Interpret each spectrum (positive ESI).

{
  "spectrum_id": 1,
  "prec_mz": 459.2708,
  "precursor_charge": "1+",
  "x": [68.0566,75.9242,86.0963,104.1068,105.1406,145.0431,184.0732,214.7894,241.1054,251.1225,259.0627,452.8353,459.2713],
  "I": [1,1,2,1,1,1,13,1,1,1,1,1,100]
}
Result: By mass alone: 104.1068 C5H14NO+, 86.0963 C5H12N+. It comes off at 343 s.

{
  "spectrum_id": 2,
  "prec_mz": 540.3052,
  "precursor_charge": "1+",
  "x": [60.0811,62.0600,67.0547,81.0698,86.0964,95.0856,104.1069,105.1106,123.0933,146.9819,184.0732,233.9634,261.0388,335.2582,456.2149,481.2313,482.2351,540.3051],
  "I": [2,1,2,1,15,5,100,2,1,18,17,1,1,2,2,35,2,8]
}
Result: Likely formula C26H48NO7P ([M+Na]+, ion C26H48NNaO7P+). It comes off at 343 s.
Annotated peaks: m/z 86.0964 C5H12N+; m/z 95.0856 C7H11+; m/z 104.1069 C5H14NO+; m/z 146.9819 C2H5NaO4P+; m/z 481.2313 C23H39NaO7P+; m/z 540.3051 C26H48NNaO7P+ precursor

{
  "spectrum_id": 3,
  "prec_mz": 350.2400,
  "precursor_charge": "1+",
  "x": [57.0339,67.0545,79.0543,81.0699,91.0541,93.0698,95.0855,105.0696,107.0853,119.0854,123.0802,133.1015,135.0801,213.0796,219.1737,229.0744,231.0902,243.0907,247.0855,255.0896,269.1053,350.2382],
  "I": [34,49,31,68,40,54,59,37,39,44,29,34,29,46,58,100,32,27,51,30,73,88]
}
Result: Composition C21H33O4+; not identified further. What was isolated is the M+1 isotope of that ion. It comes off at 343 s.

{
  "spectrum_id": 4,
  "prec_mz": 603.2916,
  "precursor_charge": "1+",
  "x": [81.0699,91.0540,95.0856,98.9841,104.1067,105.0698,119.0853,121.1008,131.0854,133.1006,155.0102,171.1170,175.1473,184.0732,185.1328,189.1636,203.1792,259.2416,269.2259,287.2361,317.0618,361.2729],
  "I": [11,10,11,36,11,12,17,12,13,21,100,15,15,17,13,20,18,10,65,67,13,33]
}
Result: Ion formula probably C29H48O11P+. It comes off at 344 s.
Annotated peaks: m/z 81.0699 C6H9+; m/z 91.0540 C7H7+; m/z 95.0856 C7H11+; m/z 98.9841 H4O4P+; m/z 105.0698 C8H9+; m/z 119.0853 C9H11+; m/z 121.1008 C9H13+; m/z 131.0854 C10H11+; m/z 133.1006 C10H13+; m/z 155.0102 C3H8O5P+; m/z 171.1170 C13H15+; m/z 175.1473 C13H19+; m/z 184.0732 C9H12O4+•; m/z 185.1328 C14H17+; m/z 189.1636 C14H21+; m/z 203.1792 C15H23+; m/z 259.2416 C19H31+; m/z 269.2259 C20H29+; m/z 287.2361 C20H31O+; m/z 317.0618 C9H18O10P+; m/z 361.2729 C23H37O3+

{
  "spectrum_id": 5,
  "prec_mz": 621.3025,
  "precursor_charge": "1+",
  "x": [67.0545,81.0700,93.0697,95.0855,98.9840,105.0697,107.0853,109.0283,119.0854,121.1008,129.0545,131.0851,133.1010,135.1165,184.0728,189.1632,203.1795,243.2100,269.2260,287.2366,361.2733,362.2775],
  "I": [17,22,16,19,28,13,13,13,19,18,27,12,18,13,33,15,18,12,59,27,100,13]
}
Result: By mass alone: 135.1165 C10H15+, 133.1010 C10H13+, 131.0851 C10H11+, 129.0545 C6H9O3+, 121.1008 C9H13+, 119.0854 C9H11+, 109.0283 C6H5O2+, 107.0853 C8H11+, 105.0697 C8H9+, 95.0855 C7H11+, 93.0697 C7H9+, 81.0700 C6H9+, 67.0545 C5H7+. Ranked ion formulas (unconfirmed): C29H50O12P+ (score 0.42, explains 96%); C34H46NaO9+ (score 0.28, explains 100%). It comes off at 344 s.

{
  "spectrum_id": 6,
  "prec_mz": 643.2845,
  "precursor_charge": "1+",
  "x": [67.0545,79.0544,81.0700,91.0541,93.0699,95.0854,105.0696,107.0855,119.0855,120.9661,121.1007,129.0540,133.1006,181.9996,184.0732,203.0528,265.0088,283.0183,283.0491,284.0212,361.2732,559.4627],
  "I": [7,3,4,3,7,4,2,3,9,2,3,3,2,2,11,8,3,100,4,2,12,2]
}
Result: Probably LPI 20:4, C29H49O12P, as [M+Na]+. It comes off at 344 s.
Annotated peaks: m/z 67.0545 C5H7+; m/z 93.0699 C7H9+; m/z 119.0855 C9H11+; m/z 184.0732 C9H12O4+•; m/z 203.0528 C6H12NaO6+; m/z 283.0183 C6H13NaO9P+; m/z 361.2732 C23H37O3+

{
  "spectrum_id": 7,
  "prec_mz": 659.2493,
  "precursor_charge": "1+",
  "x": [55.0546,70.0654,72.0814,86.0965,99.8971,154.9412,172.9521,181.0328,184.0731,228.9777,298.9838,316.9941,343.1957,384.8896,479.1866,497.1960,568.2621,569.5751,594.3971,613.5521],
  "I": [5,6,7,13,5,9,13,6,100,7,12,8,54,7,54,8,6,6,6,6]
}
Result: Neutral losses: C6H12O6 to 479.1866. By mass alone: 86.0965 C5H12N+, 70.0654 C4H8N+. It comes off at 344 s.

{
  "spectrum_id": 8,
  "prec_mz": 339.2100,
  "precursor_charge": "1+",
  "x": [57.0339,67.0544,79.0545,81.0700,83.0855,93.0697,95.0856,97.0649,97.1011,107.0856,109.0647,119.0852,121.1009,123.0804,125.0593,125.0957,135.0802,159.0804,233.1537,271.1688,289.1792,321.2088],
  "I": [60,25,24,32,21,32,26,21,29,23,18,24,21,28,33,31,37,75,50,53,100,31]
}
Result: By mass alone: 135.0802 C9H11O+, 125.0957 C8H13O+, 125.0593 C7H9O2+, 123.0804 C8H11O+, 121.1009 C9H13+, 119.0852 C9H11+, 109.0647 C7H9O+, 107.0856 C8H11+, 97.1011 C7H13+, 97.0649 C6H9O+, 95.0856 C7H11+, 93.0697 C7H9+, 83.0855 C6H11+, 81.0700 C6H9+, 79.0545 C6H7+, 67.0544 C5H7+, 57.0339 C3H5O+. It comes off at 345 s.

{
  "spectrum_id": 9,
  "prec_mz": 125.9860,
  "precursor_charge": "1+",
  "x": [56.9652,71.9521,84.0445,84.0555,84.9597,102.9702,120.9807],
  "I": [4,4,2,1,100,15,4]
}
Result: Likely calcium adduct ion: CaC3H4NO2+. It comes off at 345 s.

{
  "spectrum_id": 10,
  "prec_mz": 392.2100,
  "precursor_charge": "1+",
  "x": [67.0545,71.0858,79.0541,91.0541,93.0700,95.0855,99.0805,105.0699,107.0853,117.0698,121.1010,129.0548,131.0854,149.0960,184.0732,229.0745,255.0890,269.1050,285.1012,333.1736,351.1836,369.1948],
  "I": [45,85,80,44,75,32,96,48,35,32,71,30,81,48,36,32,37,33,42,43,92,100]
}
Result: By mass alone: 149.0960 C10H13O+, 131.0854 C10H11+, 129.0548 C6H9O3+, 121.1010 C9H13+, 117.0698 C9H9+, 107.0853 C8H11+, 105.0699 C8H9+, 99.0805 C6H11O+, 95.0855 C7H11+, 93.0700 C7H9+, 91.0541 C7H7+, 79.0541 C6H7+, 71.0858 C5H11+, 67.0545 C5H7+. Possible markers: 91.0541 (benzyl or tropylium). It comes off at 345 s.

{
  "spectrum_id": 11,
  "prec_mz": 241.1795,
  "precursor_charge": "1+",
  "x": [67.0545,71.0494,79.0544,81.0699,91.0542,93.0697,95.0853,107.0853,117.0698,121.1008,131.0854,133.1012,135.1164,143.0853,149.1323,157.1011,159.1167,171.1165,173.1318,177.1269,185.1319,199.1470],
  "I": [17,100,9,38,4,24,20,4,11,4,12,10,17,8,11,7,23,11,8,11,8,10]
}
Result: Likely formula C14H24O3 ([M+H]+, ion C14H25O3+). It comes off at 346 s.
Annotated peaks: m/z 67.0545 C5H7+; m/z 71.0494 C4H7O+; m/z 79.0544 C6H7+; m/z 81.0699 C6H9+; m/z 91.0542 C7H7+; m/z 93.0697 C7H9+; m/z 95.0853 C7H11+; m/z 107.0853 C8H11+; m/z 117.0698 C9H9+; m/z 121.1008 C9H13+; m/z 131.0854 C10H11+; m/z 135.1164 C10H15+; m/z 143.0853 C11H11+; m/z 149.1323 C11H17+; m/z 157.1011 C12H13+; m/z 159.1167 C12H15+; m/z 171.1165 C13H15+; m/z 173.1318 C13H17+; m/z 177.1269 C12H17O+
Candidates for C14H24O3 [M+H]+, with the chance of each: methyl 12-methoxydodeca-9,11-dienoate, COC=CC=CCCCCCCCC(=O)OC (21%); other (79%)

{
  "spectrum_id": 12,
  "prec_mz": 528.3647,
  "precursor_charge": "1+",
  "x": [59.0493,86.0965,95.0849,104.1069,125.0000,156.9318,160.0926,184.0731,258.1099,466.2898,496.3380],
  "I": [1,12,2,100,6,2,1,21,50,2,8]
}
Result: Ranked ion formulas (unconfirmed): C25H55NO8P+ (score 0.53, explains 89%). The first would be C25H54NO8P as [M+H]+. Under C25H55NO8P+: fragment formulas: 496.3380 C24H51NO7P+, 258.1099 C8H21NO6P+, 184.0731 C5H15NO4P+, 125.0000 C2H6O4P+, 104.1069 C5H14NO+, 86.0965 C5H12N+. It comes off at 346 s.

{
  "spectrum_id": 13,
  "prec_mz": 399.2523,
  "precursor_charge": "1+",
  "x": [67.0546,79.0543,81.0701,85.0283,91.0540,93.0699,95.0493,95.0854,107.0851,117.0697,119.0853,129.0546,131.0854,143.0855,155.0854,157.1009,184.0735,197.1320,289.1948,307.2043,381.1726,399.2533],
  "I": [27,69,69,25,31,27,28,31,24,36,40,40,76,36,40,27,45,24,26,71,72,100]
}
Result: By mass alone: 157.1009 C12H13+, 155.0854 C12H11+, 143.0855 C11H11+, 131.0854 C10H11+, 129.0546 C6H9O3+, 119.0853 C9H11+, 117.0697 C9H9+, 107.0851 C8H11+, 95.0854 C7H11+, 95.0493 C6H7O+, 93.0699 C7H9+, 91.0540 C7H7+, 85.0283 C4H5O2+, 81.0701 C6H9+, 79.0543 C6H7+, 67.0546 C5H7+. Possible markers: 91.0540 (benzyl or tropylium). It comes off at 346 s.

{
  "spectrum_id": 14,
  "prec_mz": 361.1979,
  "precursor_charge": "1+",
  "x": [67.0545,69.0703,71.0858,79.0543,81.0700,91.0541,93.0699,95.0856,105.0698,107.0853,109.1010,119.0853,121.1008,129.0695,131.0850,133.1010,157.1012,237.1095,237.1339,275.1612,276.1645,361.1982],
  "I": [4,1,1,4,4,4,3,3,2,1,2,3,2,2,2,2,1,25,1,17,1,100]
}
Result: Ion formula probably C19H30NaO5+. This scan alone may not settle the call. It comes off at 346 s.
Annotated peaks: m/z 67.0545 C5H7+; m/z 79.0543 C6H7+; m/z 81.0700 C6H9+; m/z 91.0541 C7H7+; m/z 93.0699 C7H9+; m/z 95.0856 C7H11+; m/z 105.0698 C8H9+; m/z 109.1010 C8H13+; m/z 119.0853 C9H11+; m/z 121.1008 C9H13+; m/z 129.0695 C10H9+; m/z 131.0850 C10H11+; m/z 133.1010 C10H13+; m/z 237.1095 C11H18NaO4+; m/z 275.1612 C15H24NaO3+; m/z 361.1982 C19H30NaO5+ precursor

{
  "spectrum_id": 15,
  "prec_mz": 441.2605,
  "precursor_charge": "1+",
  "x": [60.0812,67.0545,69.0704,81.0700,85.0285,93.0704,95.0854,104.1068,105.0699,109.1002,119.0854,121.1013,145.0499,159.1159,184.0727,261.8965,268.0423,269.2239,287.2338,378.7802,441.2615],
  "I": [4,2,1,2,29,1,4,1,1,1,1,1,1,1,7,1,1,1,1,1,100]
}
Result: Ion formula probably C27H37O5+. This scan alone may not settle the call. It comes off at 349 s.
Annotated peaks: m/z 67.0545 C5H7+; m/z 69.0704 C5H9+; m/z 81.0700 C6H9+; m/z 85.0285 C4H5O2+; m/z 93.0704 C7H9+; m/z 95.0854 C7H11+; m/z 105.0699 C8H9+; m/z 121.1013 C9H13+; m/z 184.0727 C9H12O4+•; m/z 441.2615 C27H37O5+ precursor

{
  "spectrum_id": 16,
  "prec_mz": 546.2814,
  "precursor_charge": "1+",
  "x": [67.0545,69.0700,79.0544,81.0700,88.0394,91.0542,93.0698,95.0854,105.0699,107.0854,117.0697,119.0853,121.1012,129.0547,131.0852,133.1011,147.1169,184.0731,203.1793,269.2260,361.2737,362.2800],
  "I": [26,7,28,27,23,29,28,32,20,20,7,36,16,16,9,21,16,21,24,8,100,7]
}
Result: Tentatively the lipid LPS 20:4 (C26H44NO9P, [M+H]+). It comes off at 349 s.
Annotated peaks: m/z 67.0545 C5H7+; m/z 69.0700 C5H9+; m/z 79.0544 C6H7+; m/z 81.0700 C6H9+; m/z 88.0394 C3H6NO2+; m/z 91.0542 C7H7+; m/z 93.0698 C7H9+; m/z 95.0854 C7H11+; m/z 105.0699 C8H9+; m/z 107.0854 C8H11+; m/z 117.0697 C9H9+; m/z 119.0853 C9H11+; m/z 121.1012 C9H13+; m/z 129.0547 C6H9O3+; m/z 131.0852 C10H11+; m/z 133.1011 C10H13+; m/z 147.1169 C11H15+; m/z 184.0731 C5H15NO4P+; m/z 203.1793 C15H23+; m/z 269.2260 C20H29+; m/z 361.2737 C23H37O3+

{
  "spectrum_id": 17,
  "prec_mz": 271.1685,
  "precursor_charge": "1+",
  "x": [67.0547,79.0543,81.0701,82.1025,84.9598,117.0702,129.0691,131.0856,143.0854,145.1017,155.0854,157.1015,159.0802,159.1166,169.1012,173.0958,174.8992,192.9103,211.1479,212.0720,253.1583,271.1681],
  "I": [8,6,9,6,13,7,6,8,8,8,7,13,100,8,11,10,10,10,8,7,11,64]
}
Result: Composition C18H23O2+; not identified further. This scan alone may not settle the call. It comes off at 350 s.
Annotated peaks: m/z 67.0547 C5H7+; m/z 79.0543 C6H7+; m/z 81.0701 C6H9+; m/z 117.0702 C9H9+; m/z 129.0691 C10H9+; m/z 131.0856 C10H11+; m/z 143.0854 C11H11+; m/z 145.1017 C11H13+; m/z 155.0854 C12H11+; m/z 157.1015 C12H13+; m/z 159.0802 C11H11O+; m/z 159.1166 C12H15+; m/z 169.1012 C13H13+; m/z 173.0958 C12H13O+; m/z 211.1479 C16H19+; m/z 253.1583 C18H21O+; m/z 271.1681 C18H23O2+ precursor

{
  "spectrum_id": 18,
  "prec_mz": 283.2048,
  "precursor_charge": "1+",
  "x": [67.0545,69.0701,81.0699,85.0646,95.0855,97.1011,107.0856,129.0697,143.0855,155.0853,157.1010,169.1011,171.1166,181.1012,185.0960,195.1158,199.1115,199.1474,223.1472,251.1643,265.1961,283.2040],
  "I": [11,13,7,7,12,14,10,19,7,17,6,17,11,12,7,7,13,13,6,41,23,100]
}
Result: Composition C20H27O+; not identified further. It comes off at 350 s.
Annotated peaks: m/z 67.0545 C5H7+; m/z 69.0701 C5H9+; m/z 81.0699 C6H9+; m/z 85.0646 C5H9O+; m/z 95.0855 C7H11+; m/z 97.1011 C7H13+; m/z 107.0856 C8H11+; m/z 129.0697 C10H9+; m/z 143.0855 C11H11+; m/z 155.0853 C12H11+; m/z 157.1010 C12H13+; m/z 169.1011 C13H13+; m/z 171.1166 C13H15+; m/z 181.1012 C14H13+; m/z 185.0960 C13H13O+; m/z 195.1158 C15H15+; m/z 199.1115 C14H15O+; m/z 199.1474 C15H19+; m/z 223.1472 C17H19+; m/z 283.2040 C20H27O+ precursor

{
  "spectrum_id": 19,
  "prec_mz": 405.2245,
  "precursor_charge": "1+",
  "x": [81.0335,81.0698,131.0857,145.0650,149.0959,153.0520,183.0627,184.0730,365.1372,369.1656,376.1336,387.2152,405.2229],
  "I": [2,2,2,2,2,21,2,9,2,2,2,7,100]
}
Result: Neutral losses: H2O to 387.2152. Ranked ion formulas (unconfirmed): C21H34NaO6+ (score 0.61, explains 81%). The first would be C21H34O6 as [M+Na]+. Under C21H34NaO6+: fragments: 387.2152 C21H32NaO5+, 183.0627 C7H12NaO4+, 153.0520 C6H10NaO3+, 149.0959 C10H13O+, 145.0650 C10H9O+, 131.0857 C10H11+, 81.0698 C6H9+, 81.0335 C5H5O+. It comes off at 351 s.

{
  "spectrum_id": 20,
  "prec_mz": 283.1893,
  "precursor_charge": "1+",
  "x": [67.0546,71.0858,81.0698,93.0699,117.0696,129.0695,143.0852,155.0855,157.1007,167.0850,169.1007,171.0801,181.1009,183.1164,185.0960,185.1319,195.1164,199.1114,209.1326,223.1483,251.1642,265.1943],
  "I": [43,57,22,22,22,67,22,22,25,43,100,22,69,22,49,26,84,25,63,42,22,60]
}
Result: Ion formula probably C16H27O4+. Another ion of the same compound would help confirm this. It comes off at 352 s.
Annotated peaks: m/z 67.0546 C5H7+; m/z 71.0858 C5H11+; m/z 81.0698 C6H9+; m/z 93.0699 C7H9+; m/z 117.0696 C9H9+; m/z 129.0695 C10H9+; m/z 143.0852 C11H11+; m/z 155.0855 C12H11+; m/z 167.0850 C13H11+; m/z 169.1007 C13H13+; m/z 181.1009 C14H13+; m/z 183.1164 C14H15+; m/z 185.0960 C13H13O+; m/z 185.1319 C14H17+; m/z 195.1164 C15H15+; m/z 199.1114 C14H15O+; m/z 251.1642 C15H23O3+

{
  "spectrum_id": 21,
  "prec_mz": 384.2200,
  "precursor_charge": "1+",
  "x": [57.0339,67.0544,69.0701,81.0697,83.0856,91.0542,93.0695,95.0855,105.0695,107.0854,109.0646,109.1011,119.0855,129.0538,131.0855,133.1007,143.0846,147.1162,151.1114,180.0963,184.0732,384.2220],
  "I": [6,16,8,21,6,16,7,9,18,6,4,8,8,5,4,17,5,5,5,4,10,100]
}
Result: Ranked ion formulas (unconfirmed): C20H34NO4S+ (score 0.68, explains 93%). Under C20H34NO4S+: fragments: 151.1114 C10H15O+, 147.1162 C11H15+, 143.0846 C11H11+, 133.1007 C10H13+, 131.0855 C10H11+, 129.0538 C6H9O3+, 119.0855 C9H11+, 109.1011 C8H13+, 109.0646 C7H9O+, 107.0854 C8H11+, 105.0695 C8H9+, 95.0855 C7H11+, 93.0695 C7H9+, 91.0542 C7H7+, 83.0856 C6H11+, 81.0697 C6H9+, 69.0701 C5H9+, 67.0544 C5H7+, 57.0339 C3H5O+. It comes off at 352 s.

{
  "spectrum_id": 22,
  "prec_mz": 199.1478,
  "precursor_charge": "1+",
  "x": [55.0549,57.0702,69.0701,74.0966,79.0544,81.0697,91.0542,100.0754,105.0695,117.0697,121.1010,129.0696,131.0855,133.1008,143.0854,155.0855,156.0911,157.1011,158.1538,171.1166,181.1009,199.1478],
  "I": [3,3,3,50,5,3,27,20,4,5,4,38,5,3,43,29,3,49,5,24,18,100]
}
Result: Ion formula probably C15H19+. It comes off at 353 s.
Annotated peaks: m/z 55.0549 C4H7+; m/z 57.0702 C4H9+; m/z 69.0701 C5H9+; m/z 79.0544 C6H7+; m/z 81.0697 C6H9+; m/z 91.0542 C7H7+; m/z 105.0695 C8H9+; m/z 117.0697 C9H9+; m/z 121.1010 C9H13+; m/z 129.0696 C10H9+; m/z 131.0855 C10H11+; m/z 133.1008 C10H13+; m/z 143.0854 C11H11+; m/z 155.0855 C12H11+; m/z 157.1011 C12H13+; m/z 171.1166 C13H15+; m/z 199.1478 C15H19+ precursor

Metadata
Organism or sample type: Mus musculus
Instrument: Q Exactive
Preparation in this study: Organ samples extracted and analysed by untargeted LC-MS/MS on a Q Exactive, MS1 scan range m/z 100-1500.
This injection: sex: female; material: heart
Dataset: ABX 3D Mouse Plates 22-28
Repository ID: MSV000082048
